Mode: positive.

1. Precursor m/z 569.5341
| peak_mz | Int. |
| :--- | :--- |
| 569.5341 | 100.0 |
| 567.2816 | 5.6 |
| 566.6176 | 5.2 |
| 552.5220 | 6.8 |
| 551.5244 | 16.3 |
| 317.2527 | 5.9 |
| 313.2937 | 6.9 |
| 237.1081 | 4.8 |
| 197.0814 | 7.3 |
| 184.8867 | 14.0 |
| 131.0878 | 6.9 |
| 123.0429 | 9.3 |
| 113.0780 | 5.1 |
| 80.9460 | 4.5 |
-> Reads as inorganic or metal-containing ion. Retention 8.5 min.

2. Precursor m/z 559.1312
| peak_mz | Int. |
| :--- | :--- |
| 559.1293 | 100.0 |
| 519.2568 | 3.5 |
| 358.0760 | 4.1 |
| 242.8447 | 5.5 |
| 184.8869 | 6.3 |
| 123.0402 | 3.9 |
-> Best ion formula, uncertain: C25H27N4O7S2+. This scan alone may not settle the call. Retention 8.5 min.

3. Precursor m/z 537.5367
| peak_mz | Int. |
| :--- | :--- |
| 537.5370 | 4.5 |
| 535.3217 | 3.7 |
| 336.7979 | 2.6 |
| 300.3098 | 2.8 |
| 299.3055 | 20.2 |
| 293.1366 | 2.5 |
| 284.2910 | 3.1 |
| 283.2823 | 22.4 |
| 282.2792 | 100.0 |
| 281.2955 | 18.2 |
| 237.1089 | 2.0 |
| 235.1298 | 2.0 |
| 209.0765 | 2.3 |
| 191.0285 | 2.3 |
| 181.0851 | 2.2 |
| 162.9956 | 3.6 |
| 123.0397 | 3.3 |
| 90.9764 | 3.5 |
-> Likely formula C34H68N2O2 ([M+H]+, ion C34H69N2O2+). This scan alone may not settle the call. Retention 11.5 min.
Candidates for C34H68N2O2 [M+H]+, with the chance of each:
  N-[2-(hexadecanoylamino)ethyl]hexadecanamide, CCCCCCCCCCCCCCCC(=O)NCCNC(=O)CCCCCCCCCCCCCCC, p=0.32
  2-hexyl-N-[2-(2-hexyldecanoylamino)ethyl]decanamide, CCCCCCCCC(CCCCCC)C(=O)NCCNC(=O)C(CCCCCC)CCCCCCCC, p=0.05
  other, p=0.63
Peaks:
  537.5370 C34H69N2O2+ (precursor)
  299.3055 C18H39N2O+
  282.2792 C18H36NO+
  281.2955 C18H37N2+

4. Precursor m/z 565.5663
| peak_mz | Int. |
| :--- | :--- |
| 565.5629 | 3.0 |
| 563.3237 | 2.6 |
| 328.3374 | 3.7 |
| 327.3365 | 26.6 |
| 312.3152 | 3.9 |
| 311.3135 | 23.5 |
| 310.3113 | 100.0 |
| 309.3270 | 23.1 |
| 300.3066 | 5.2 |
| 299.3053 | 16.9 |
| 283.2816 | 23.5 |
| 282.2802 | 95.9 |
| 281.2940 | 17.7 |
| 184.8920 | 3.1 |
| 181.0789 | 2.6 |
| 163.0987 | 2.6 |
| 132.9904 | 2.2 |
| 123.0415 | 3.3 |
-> Best ion formula, uncertain: C36H73N2O2+. This spectrum alone may not be enough to confirm it. Retention 9.9 min.

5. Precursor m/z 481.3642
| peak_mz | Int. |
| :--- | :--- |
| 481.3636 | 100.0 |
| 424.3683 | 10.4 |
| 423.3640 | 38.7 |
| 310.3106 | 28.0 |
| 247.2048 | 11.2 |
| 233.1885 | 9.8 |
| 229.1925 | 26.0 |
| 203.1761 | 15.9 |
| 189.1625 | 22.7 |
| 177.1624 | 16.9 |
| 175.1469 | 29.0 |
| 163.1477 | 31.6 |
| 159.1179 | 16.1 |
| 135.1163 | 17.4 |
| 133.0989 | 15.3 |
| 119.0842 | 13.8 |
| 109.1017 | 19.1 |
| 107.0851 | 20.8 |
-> Best ion formula, uncertain: C30H50NaO3+. Retention 7.4 min.
Peaks:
  481.3636 C30H50NaO3+ (precursor)
  247.2048 C17H27O+
  233.1885 C16H25O+
  189.1625 C14H21+
  177.1624 C13H21+
  175.1469 C13H19+
  163.1477 C12H19+
  135.1163 C10H15+
  119.0842 C9H11+
  109.1017 C8H13+
  107.0851 C8H11+

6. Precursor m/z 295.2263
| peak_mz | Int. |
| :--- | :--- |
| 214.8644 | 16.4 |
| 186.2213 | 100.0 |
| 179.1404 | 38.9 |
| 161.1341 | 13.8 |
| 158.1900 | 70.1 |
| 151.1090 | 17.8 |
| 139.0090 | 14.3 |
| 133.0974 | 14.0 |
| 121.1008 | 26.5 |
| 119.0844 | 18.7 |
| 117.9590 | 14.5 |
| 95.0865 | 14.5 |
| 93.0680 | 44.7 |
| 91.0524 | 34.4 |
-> Best ion formula, uncertain: C18H31O3+. This scan alone may not settle the call. Some main peaks are unassigned, so the spectrum may be mixed. Retention 6.9 min.

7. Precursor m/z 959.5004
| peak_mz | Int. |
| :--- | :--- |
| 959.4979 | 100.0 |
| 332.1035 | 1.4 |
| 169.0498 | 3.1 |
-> Likely formula C49H76O17 ([M+Na]+, ion C49H76NaO17+). This ion alone may not settle the call. Retention 6.7 min.
Peaks:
  959.4979 C49H76NaO17+ (precursor)
  332.1035 C21H16O4+•
  169.0498 C8H9O4+

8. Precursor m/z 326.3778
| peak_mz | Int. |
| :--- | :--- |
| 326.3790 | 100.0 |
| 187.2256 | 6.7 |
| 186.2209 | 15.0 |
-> Didecyl-dimethylammonium, CCCCCCCCCC[N+](C)(C)CCCCCCCCCC or a close isomer (C22H48N, [M]+). Retention 7.5 min.
Candidates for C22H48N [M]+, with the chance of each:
  Didecyl-dimethylammonium, CCCCCCCCCC[N+](C)(C)CCCCCCCCCC, p=0.96
  other, p=0.04
Peaks:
  326.3790 C22H48N+ (precursor)
  186.2209 C12H28N+

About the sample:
Species: Acinonyx jubatus
Instrument: maXis
Study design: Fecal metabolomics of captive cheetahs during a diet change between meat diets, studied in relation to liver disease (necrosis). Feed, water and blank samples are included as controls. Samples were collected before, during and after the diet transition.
Method: C18 positive ESI maXis
Treatment: diet change to new meat diet
Material: feces
Health: healthy
Time: DAY 17
Dataset: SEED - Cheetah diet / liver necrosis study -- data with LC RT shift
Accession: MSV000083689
